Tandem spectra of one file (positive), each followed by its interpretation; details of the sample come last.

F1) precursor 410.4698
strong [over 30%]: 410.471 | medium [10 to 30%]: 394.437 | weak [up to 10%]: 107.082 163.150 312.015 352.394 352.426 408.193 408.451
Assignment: Ion formula probably C28H60N+. This scan alone may not settle the call. It comes off at 11.3 min.

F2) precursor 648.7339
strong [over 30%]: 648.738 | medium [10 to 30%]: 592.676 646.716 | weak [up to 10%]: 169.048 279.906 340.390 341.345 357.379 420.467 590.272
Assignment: Ion formula probably C45H94N+. This scan alone may not settle the call. It comes off at 12.1 min.

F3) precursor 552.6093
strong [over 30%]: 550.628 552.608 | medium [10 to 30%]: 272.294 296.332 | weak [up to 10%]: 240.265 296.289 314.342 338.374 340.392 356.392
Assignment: Ion formula probably C37H78NO+. This scan alone may not settle the call. It comes off at 11.5 min.

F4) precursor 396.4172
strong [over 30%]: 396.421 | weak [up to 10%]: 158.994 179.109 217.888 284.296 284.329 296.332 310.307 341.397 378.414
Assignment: Ion formula probably C26H54NO+. This scan alone may not settle the call. It comes off at 10.2 min.

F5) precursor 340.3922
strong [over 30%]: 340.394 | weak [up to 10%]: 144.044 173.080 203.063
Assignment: Ion formula probably C23H50N+. This scan alone may not settle the call. It comes off at 11.4 min.

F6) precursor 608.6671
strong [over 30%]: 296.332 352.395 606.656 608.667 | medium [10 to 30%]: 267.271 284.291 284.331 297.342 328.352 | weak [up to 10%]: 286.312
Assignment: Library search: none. Formula candidates: C41H86NO+, score 0.71. The first would be C41H85NO as [M+H]+. Assuming C41H86NO+: fragment formulas: 352.395 C24H50N+, 296.332 C20H42N+, 286.312 C18H40NO+, 267.271 C18H35O+. It comes off at 12.0 min.

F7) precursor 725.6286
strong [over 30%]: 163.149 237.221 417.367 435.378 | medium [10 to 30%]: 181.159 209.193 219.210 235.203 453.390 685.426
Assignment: Ion formula probably C44H85O7+. This scan alone may not settle the call. It comes off at 10.1 min.

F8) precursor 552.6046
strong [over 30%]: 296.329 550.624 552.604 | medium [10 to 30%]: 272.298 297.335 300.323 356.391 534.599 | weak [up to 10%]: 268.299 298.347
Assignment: Ion formula probably C37H78NO+. It comes off at 12.0 min.

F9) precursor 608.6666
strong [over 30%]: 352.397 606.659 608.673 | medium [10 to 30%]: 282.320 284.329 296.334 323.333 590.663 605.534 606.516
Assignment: Ion formula probably C41H86NO+. This scan alone may not settle the call. It comes off at 10.6 min.

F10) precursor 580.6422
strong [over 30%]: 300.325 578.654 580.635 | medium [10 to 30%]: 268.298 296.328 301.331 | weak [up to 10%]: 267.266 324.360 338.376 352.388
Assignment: Ion formula probably C39H82NO+. This scan alone may not settle the call. It comes off at 11.7 min.

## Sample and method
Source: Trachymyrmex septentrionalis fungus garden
Mass spectrometer: maXis
Sample metadata: material: fungus garden; time: day 0; treatment: untreated (dry); extract: dichloromethane:methanol 2:1
Study: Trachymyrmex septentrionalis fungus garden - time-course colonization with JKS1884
Tags: Fungal garden, Ants, Trachymyrmex septentrionalis, Fungus-growing ants, Trichoderma sp.
